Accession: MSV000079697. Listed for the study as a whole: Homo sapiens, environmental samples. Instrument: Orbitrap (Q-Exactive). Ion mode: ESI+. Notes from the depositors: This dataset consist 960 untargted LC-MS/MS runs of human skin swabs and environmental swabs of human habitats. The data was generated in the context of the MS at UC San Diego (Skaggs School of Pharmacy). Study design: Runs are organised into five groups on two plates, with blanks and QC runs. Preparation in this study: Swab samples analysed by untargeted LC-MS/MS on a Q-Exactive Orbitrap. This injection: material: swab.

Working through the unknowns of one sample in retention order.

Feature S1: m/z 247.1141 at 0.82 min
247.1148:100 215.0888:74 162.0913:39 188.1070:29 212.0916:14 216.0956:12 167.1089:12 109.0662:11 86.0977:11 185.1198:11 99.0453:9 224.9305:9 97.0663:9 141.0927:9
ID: Precursor loses CH4O to 215.0888.

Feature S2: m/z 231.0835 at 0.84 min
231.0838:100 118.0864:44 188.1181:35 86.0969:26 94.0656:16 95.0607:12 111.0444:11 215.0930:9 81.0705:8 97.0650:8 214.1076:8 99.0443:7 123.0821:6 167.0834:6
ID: By mass alone: 81.0705 C6H9+.

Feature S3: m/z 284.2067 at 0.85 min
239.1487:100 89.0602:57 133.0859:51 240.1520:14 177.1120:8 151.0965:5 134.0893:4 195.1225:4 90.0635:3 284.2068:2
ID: Tentatively 3,6,9,12,15-Pentaoxaheptadecan-1-ol, CCOCCOCCOCCOCCOCCO (C12H26O6, [M+NH4]+). Class: Organooxygen compounds.
Candidates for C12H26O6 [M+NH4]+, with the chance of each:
3,6,9,12,15-Pentaoxaheptadecan-1-ol, CCOCCOCCOCCOCCOCCO: 0.55
not listed: 0.45
Peak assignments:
89.0602 C4H9O2+
151.0965 C6H15O4+
195.1225 C8H19O5+ (loss of C4H11NO)
239.1487 C10H23O6+ (loss of C2H7N)
284.2068 C12H30NO6+ (precursor)

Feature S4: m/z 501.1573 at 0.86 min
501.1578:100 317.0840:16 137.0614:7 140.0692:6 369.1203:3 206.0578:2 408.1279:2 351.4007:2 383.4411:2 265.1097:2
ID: Tentative composition C20H30NaO13+. A better scan would help confirm this.
Candidates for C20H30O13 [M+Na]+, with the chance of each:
Kelampayoside A, COc1cc(OC2OC(COC3OCC(O)(CO)C3O)C(O)C(O)C2O)cc(OC)c1OC: 0.14
COc1cc(OC2OC(COC3OCC(O)C(O)C3O)C(O)C(O)C2O)cc(OC)c1OC: 0.03
not listed: 0.83
Peak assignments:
206.0578 C11H10O4+•
317.0840 C11H18NaO9+
369.1203 C17H21O9+
408.1279 C16H24O12+•
501.1578 C20H30NaO13+ (precursor)

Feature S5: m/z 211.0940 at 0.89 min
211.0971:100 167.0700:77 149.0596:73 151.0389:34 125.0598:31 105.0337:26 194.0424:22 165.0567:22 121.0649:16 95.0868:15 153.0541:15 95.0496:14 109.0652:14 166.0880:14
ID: No annotation.

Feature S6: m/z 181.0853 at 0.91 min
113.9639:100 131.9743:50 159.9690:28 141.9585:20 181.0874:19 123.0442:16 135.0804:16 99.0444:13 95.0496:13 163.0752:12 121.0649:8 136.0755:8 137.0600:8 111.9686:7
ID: Tentative composition C10H13O3+. Much of the strong signal is not assigned to this ion.

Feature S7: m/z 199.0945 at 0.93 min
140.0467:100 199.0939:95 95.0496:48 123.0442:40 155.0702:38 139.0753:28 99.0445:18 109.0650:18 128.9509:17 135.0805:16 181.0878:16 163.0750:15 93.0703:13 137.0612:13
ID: By mass alone: 123.0442 C7H7O2+.

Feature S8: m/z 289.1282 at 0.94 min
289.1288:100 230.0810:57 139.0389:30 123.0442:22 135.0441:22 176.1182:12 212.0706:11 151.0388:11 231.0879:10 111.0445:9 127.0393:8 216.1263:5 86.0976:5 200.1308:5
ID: C14H17N4O3+; most likely C14H16N4O3 as [M+H]+. No structure assigned.
Peak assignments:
111.0445 C6H7O2+
123.0442 C7H7O2+
127.0393 C6H7O3+
135.0441 C8H7O2+
139.0389 C7H7O3+
151.0388 C8H7O3+
176.1182 C10H14N3+
212.0706 C13H10NO2+ (loss of CH7N3O)
230.0810 C13H12NO3+ (loss of CH5N3)
231.0879 C11H11N4O2+ (loss of C3H6O)
289.1288 C14H17N4O3+ (precursor)

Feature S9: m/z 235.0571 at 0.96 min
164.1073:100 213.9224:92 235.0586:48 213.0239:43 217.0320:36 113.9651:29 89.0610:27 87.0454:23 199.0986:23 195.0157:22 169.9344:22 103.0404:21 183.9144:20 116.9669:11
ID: Tentative composition C10H12NaO5+. A better scan would help confirm this. Much of the strong signal is not assigned to this ion.

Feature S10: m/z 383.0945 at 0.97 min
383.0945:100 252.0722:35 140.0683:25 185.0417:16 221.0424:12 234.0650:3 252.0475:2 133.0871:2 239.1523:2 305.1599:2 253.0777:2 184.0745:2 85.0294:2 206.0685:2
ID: Tentative composition C15H20NaO10+.

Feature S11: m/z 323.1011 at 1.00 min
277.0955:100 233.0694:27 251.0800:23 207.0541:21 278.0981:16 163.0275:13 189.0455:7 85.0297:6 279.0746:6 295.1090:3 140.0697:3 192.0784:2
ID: Likely metal adduct ion.

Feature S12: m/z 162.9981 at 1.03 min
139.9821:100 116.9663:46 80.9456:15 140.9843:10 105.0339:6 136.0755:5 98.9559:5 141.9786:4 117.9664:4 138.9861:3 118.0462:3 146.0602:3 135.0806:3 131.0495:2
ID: Likely inorganic or metal-containing ion.

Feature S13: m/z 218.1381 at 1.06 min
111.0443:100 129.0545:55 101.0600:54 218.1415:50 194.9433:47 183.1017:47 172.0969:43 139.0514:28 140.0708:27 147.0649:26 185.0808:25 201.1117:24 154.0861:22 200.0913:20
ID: Precursor loses NH3 to 201.1117, H2O + NH3 to 183.1017, C2H6O to 172.0969. Formula candidates: C10H20NO4+, score 0.89. Top candidate: [M+H]+ of C10H19NO4. Assuming C10H20NO4+: main product ions: 201.1117 C10H17O4+, 183.1017 C10H15O3+, 172.0969 C8H14NO3+, 154.0861 C8H12NO2+, 147.0649 C6H11O4+, 140.0708 C7H10NO2+, 129.0545 C6H9O3+, 111.0443 C6H7O2+, 101.0600 C5H9O2+.

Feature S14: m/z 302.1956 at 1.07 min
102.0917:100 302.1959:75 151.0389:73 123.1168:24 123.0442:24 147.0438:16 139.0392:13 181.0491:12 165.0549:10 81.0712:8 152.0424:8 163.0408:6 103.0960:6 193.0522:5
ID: Tentatively CC1(C)CC(OC(=O)CCC(=O)O)CC(C)(C)N1CCO (C15H27NO5, [M+H]+).
Candidates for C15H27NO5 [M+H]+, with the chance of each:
CC1(C)CC(OC(=O)CCC(=O)O)CC(C)(C)N1CCO: 0.70
not listed: 0.30
Peak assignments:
102.0917 C5H12NO+
123.0442 C7H7O2+
123.1168 C9H15+
139.0392 C7H7O3+
147.0438 C9H7O2+
151.0389 C8H7O3+
165.0549 C9H9O3+
302.1959 C15H28NO5+ (precursor)

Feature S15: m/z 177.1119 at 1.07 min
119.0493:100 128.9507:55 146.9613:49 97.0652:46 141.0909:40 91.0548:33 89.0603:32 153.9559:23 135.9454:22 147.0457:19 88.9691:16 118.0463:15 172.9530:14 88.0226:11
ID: C8H17O4+; most likely C8H16O4 as [M+H]+. No structure assigned. Much of the strong signal is not assigned to this ion.

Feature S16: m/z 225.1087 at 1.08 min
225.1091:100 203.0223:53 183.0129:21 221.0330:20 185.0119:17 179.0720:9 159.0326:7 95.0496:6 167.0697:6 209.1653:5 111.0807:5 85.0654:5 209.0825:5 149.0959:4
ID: C10H18NaO4+; most likely C10H18O4 as [M+Na]+. No structure assigned.

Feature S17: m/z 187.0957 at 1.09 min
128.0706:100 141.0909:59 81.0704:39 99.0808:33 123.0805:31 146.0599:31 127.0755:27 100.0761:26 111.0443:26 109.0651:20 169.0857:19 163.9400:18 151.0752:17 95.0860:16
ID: Tentative composition C9H15O4+.
Peak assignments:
81.0704 C6H9+
95.0860 C7H11+ (loss of C2H4O4)
99.0808 C6H11O+ (loss of C3H4O3)
109.0651 C7H9O+ (loss of C2H6O3)
111.0443 C6H7O2+ (loss of C3H8O2)
123.0805 C8H11O+ (loss of CH2O2 + H2O)
127.0755 C7H11O2+ (loss of C2H4O2)
141.0909 C8H13O2+ (loss of CH2O2)
151.0752 C9H11O2+ (loss of 2 H2O)
169.0857 C9H13O3+ (loss of H2O)

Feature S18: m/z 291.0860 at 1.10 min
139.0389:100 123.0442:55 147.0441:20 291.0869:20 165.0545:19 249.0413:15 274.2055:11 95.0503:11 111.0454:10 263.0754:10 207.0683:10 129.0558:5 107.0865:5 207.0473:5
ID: Tentatively epicatechin, Oc1cc(O)c2c(c1)OC(c1ccc(O)c(O)c1)C(O)C2 or a related isomer (C15H14O6, [M+H]+).
Candidates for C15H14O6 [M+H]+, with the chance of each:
epicatechin, Oc1cc(O)c2c(c1)OC(c1ccc(O)c(O)c1)C(O)C2: 0.41
Oc1cc(O)c(CC2OC2c2ccc(O)c(O)c2)c(O)c1: 0.05
not listed: 0.54
Peak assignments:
95.0503 C6H7O+
107.0865 C8H11+
123.0442 C7H7O2+
129.0558 C6H9O3+
139.0389 C7H7O3+
147.0441 C9H7O2+
165.0545 C9H9O3+
291.0869 C15H15O6+ (precursor)

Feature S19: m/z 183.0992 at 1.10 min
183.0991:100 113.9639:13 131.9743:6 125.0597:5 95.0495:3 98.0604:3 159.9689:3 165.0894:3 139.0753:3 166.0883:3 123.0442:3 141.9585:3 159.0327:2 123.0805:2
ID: Precursor loses H2O to 165.0894. By mass alone: 123.0442 C7H7O2+.

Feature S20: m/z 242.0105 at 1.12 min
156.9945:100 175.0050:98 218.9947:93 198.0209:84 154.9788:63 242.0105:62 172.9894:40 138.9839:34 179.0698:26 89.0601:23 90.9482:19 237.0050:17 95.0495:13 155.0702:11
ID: Reads as iron adduct ion (FeC8H12NO4+).

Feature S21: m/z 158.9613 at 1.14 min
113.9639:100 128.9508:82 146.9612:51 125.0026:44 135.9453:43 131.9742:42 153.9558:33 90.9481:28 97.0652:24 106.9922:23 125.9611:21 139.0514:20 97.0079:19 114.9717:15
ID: Likely inorganic or metal-containing ion.

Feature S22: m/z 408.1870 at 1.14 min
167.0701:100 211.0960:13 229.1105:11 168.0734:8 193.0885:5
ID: Tentatively COc1cc(CC(O)CO)cc(OC)c1OC1OC(CO)C(O)C(O)C1O or a related isomer (C17H26O10, [M+NH4]+).
Candidates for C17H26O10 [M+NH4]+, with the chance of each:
COc1cc(CC(O)CO)cc(OC)c1OC1OC(CO)C(O)C(O)C1O: 0.53
Todatriol glucoside, COc1cc(CC(O)COC2OC(CO)C(O)C(O)C2O)cc(O)c1OC: 0.10
COc1cc(CC(O)COC2OC(CO)C(O)C(O)C2O)cc(OC)c1O: 0.06
not listed: 0.31
Peak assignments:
167.0701 C9H11O3+
211.0960 C11H15O4+
229.1105 C14H15NO2+•

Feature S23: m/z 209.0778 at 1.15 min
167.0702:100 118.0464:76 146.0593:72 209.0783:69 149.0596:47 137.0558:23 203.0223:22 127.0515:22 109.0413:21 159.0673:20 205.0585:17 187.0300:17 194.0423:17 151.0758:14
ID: Unassigned.

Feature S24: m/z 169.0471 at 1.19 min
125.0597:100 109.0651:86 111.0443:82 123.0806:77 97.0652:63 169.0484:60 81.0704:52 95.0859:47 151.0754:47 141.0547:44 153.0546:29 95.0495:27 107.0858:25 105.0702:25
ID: Tentative composition C6H10NaO4+. A better scan would help confirm this. Much of the strong signal is not assigned to this ion.

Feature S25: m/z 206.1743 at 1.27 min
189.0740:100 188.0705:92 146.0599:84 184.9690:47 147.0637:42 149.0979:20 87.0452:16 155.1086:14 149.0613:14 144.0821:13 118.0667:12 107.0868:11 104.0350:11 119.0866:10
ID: Tentative composition C10H24NO3+. Much of the strong signal is not assigned to this ion.

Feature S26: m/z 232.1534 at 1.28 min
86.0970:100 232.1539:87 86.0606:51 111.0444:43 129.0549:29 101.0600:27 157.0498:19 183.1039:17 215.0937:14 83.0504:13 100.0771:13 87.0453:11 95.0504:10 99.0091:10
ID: Composition C11H22NO4+; not identified further. A better scan would help confirm this.
Peak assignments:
101.0600 C5H9O2+
111.0444 C6H7O2+
129.0549 C6H9O3+
232.1539 C11H22NO4+ (precursor)

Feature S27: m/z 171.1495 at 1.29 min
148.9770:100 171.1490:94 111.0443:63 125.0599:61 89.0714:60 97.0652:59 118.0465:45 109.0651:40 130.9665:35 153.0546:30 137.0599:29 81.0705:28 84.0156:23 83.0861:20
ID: Tentative composition C9H19N2O+. A better scan would help confirm this. Much of the strong signal is not assigned to this ion.

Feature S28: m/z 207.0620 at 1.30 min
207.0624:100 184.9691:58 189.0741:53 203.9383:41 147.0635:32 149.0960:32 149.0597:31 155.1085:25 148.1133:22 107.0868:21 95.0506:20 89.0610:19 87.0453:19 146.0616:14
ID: Tentative composition C9H12NaO4+. This ion alone may not settle the call.

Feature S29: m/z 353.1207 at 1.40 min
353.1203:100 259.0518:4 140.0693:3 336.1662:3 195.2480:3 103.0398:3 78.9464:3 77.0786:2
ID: Composition C15H22NaO8+; not identified further. This ion alone may not settle the call.
